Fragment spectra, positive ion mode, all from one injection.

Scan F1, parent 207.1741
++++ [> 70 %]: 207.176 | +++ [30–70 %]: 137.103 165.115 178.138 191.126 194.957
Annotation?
Ion formula C14H23O+; adduct and structure open. A better scan would help confirm this. Some main peaks are unassigned, so the spectrum may be mixed. Retention time: 6.3 min.

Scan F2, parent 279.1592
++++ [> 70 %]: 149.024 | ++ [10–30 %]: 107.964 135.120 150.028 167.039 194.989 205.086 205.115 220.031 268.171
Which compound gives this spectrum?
Main product ions: 205.086 C12H13O3+, 149.024 C8H5O3+. Tentatively Dibutyl phthalate, CCCCOC(=O)c1ccccc1C(=O)OCCCC or a related isomer (C16H22O4, [M+H]+). Some main peaks are unassigned, so the spectrum may be mixed. Retention time: 6.6 min.

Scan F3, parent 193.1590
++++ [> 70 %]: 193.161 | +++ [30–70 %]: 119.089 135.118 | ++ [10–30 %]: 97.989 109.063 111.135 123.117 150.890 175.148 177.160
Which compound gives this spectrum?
Precursor loses H2O to 175.148. Retention time: 6.0 min.

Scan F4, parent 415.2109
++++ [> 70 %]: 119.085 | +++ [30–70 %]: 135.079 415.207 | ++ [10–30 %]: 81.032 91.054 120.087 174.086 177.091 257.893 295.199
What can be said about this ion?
Fragments: 177.091 C11H13O2+, 135.079 C9H11O+, 119.085 C9H11+, 91.054 C7H7+. Ion C24H31O6+, likely [M+H]+ of C24H30O6; structure open. Retention time: 5.4 min.

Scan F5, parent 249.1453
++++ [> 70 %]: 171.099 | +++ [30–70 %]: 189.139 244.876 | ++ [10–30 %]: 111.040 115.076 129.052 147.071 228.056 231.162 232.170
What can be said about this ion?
Precursor loses C6H6 to 171.099. Ion formula probably C13H22NaO3+. Another ion of the same compound would help confirm this. Some main peaks are unassigned, so the spectrum may be mixed. Retention time: 5.5 min.

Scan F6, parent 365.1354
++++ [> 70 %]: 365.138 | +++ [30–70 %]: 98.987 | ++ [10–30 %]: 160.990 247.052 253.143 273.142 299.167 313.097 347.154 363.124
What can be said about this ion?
Ion formula probably C20H22NaO5+. Another ion of the same compound would help confirm this. Retention time: 6.4 min.

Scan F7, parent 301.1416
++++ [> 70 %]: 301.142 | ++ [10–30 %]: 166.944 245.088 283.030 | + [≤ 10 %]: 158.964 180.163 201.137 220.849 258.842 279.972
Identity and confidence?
Ion formula C16H22NaO4+; adduct and structure open. Another ion of the same compound would help confirm this. Retention time: 6.5 min.

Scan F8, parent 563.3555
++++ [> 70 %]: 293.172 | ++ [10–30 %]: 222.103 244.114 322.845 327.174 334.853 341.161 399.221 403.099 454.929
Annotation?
Ion formula probably C30H52NaO8+. Some main peaks are unassigned, so the spectrum may be mixed. Retention time: 6.4 min.

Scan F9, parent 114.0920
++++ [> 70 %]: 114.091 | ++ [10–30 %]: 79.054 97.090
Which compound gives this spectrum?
Precursor loses H2O + NH3 to 79.054. Ion C6H12NO+, likely [M+H]+ of C6H11NO; structure open. A better scan would help confirm this. Retention time: 5.8 min.
Candidates for C6H11NO [M+H]+, with the chance of each: 0.22 1-Ethyl-2-pyrrolidinone, CCN1CCCC1=O | 0.04 1-(azetidin-1-yl)propan-2-one, CC(=O)CN1CCC1 | 0.74 something else

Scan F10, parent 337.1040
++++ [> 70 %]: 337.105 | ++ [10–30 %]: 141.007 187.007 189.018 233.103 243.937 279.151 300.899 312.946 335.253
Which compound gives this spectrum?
Ion formula probably C18H18NaO5+. Another ion of the same compound would help confirm this. Some main peaks are unassigned, so the spectrum may be mixed. Retention time: 5.8 min.

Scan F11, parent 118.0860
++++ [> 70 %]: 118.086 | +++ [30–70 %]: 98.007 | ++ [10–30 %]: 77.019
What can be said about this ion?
Ion formula probably C5H12NO2+. A better scan would help confirm this. Retention time: 6.0 min.

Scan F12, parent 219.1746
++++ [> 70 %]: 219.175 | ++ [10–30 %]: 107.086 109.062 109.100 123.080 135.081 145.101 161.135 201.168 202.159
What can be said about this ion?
Fragment formulas: 145.101 C11H13+, 123.080 C8H11O+, 109.100 C8H13+, 107.086 C8H11+. Ion formula C15H23O+; adduct and structure open. Retention time: 6.3 min.

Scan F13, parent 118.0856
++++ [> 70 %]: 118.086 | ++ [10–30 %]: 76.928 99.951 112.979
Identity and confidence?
Ion formula probably C5H12NO2+. A better scan would help confirm this. Retention time: 6.1 min.

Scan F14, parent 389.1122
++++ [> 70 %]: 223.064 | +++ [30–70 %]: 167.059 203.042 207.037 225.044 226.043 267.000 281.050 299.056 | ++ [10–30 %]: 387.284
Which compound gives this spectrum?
[M+H-H2O]+ of C20H17F3N2O4; best candidate, uncertain: floctafenine, O=C(OCC(O)CO)c1ccccc1Nc1ccnc2c(C(F)(F)F)cccc12. A better scan would help confirm this. Retention time: 6.5 min.
Candidates for C20H17F3N2O4 [M+H-H2O]+, with the chance of each: 0.52 floctafenine, O=C(OCC(O)CO)c1ccccc1Nc1ccnc2c(C(F)(F)F)cccc12 | 0.48 something else

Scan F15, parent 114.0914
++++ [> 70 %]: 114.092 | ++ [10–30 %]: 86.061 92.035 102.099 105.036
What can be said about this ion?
Precursor loses C2H4 to 86.061. Ion C6H12NO+, likely [M+H]+ of C6H11NO; structure open. Retention time: 5.7 min.

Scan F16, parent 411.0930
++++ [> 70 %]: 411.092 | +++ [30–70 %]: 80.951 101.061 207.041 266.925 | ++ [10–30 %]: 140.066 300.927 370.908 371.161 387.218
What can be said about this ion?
Ion formula probably C20H15F3N2NaO3+. Another ion of the same compound would help confirm this. Some main peaks are unassigned, so the spectrum may be mixed. Retention time: 6.5 min.

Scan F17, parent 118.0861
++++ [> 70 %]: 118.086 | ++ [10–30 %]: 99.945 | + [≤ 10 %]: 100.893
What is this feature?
Ion formula C5H12NO2+; adduct and structure open. A better scan would help confirm this. Retention time: 5.8 min.

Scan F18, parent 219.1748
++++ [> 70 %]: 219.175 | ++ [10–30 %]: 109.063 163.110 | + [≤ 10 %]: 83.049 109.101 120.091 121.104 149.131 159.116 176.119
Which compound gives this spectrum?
Main product ions: 159.116 C12H15+, 109.101 C8H13+. Ion formula C15H23O+; adduct and structure open. Retention time: 6.2 min.

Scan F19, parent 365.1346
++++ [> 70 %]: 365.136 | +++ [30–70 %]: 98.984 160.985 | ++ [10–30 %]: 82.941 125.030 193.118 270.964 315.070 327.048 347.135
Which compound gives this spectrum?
Ion formula probably C20H22NaO5+. Another ion of the same compound would help confirm this. Retention time: 6.2 min.

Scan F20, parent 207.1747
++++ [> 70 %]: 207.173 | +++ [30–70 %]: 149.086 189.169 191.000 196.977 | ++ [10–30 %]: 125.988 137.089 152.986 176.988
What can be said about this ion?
Ion formula C14H23O+; adduct and structure open. A better scan would help confirm this. Some main peaks are unassigned, so the spectrum may be mixed. Retention time: 6.2 min.

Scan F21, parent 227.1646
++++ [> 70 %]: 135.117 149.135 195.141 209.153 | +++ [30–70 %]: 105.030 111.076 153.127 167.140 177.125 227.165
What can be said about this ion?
Precursor loses H2O to 209.153. Peaks explained: 209.153 C13H21O2+, 153.127 C10H17O+, 135.117 C10H15+. Ion formula C13H23O3+; adduct and structure open. Some main peaks are unassigned, so the spectrum may be mixed. Retention time: 5.3 min.

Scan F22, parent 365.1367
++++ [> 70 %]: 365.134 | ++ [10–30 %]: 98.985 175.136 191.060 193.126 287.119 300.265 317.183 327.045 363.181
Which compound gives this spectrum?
Ion formula probably C20H22NaO5+. Another ion of the same compound would help confirm this. Some main peaks are unassigned, so the spectrum may be mixed. Retention time: 6.3 min.

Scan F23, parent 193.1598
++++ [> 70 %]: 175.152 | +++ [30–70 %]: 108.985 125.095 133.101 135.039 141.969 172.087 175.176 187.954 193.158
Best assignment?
Ion formula C13H21O+; adduct and structure open. A better scan would help confirm this. Some main peaks are unassigned, so the spectrum may be mixed. Retention time: 6.0 min.

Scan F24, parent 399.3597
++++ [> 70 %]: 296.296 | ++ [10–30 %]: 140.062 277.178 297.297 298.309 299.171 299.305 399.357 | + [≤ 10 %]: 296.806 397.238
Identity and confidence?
Likely pendecamaine, CCCCCCCCCCCCCCCC(=O)NCCC[N+](C)(C)CC(=O)[O-] or a close isomer (C23H46N2O3, [M+H]+). Retention time: 6.0 min.
Candidates for C23H46N2O3 [M+H]+, with the chance of each: 0.74 pendecamaine, CCCCCCCCCCCCCCCC(=O)NCCC[N+](C)(C)CC(=O)[O-] | 0.26 something else

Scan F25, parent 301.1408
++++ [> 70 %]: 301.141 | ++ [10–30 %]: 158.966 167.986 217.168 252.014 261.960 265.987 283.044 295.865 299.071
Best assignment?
Ion formula C16H22NaO4+; adduct and structure open. Another ion of the same compound would help confirm this. Some main peaks are unassigned, so the spectrum may be mixed. Retention time: 6.5 min.

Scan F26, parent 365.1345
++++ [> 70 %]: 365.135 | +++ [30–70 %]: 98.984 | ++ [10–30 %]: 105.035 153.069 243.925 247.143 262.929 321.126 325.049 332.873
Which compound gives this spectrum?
Ion formula probably C20H22NaO5+. Another ion of the same compound would help confirm this. Retention time: 6.3 min.

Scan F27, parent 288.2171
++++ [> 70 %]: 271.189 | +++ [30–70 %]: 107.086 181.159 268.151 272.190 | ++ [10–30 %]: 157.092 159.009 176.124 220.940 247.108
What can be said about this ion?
Precursor loses NH3 to 271.189. Fragment formulas: 271.189 C15H27O4+, 181.159 C12H21O+, 107.086 C8H11+. Ion formula C15H30NO4+; adduct and structure open. Some main peaks are unassigned, so the spectrum may be mixed. Retention time: 6.4 min.

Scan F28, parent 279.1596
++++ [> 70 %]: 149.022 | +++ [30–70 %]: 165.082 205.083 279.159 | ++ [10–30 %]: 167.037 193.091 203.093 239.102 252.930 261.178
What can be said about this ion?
Tentatively Dibutyl phthalate, CCCCOC(=O)c1ccccc1C(=O)OCCCC or a related isomer (C16H22O4, [M+H]+). Some main peaks are unassigned, so the spectrum may be mixed. Retention time: 6.5 min.

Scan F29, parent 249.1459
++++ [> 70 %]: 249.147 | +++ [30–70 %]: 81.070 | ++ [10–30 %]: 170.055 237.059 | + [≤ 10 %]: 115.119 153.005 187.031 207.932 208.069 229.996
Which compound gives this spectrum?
Ion formula C13H22NaO3+; adduct and structure open. Another ion of the same compound would help confirm this. Retention time: 5.3 min.

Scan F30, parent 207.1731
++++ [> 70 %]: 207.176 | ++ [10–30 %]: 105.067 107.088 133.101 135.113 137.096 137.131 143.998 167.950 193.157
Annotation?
Ion formula C14H23O+; adduct and structure open. A better scan would help confirm this. Retention time: 6.2 min.

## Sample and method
Species named by the depositors: Homo sapiens
Mass spectrometer: maXis
Material: personal beauty product
Method: UPLC-Q-TOF maXis positive mode
Dataset: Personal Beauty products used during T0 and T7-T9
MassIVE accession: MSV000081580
